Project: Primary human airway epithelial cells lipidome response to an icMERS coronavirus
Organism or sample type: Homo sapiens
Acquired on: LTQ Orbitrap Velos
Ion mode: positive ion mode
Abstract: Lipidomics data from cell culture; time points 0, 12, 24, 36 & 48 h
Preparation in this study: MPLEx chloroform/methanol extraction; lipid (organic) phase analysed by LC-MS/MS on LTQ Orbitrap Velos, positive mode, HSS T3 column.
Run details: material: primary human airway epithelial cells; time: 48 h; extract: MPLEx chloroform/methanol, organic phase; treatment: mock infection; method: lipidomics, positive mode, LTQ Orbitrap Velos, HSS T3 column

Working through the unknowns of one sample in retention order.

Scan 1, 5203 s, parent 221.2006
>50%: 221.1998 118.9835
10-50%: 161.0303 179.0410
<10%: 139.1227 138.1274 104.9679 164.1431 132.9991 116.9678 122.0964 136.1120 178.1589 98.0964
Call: Best ion formula, uncertain: C14H25N2+. Another ion of the same compound would help confirm this.

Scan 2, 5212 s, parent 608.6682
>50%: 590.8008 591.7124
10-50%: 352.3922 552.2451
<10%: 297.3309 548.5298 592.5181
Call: Reads as inorganic or metal-containing ion. This scan alone may not settle the call.

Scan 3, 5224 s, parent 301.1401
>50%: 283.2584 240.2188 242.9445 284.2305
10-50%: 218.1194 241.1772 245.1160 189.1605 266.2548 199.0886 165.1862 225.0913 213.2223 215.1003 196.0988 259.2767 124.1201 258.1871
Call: Best ion formula, uncertain: C16H22NaO4+.
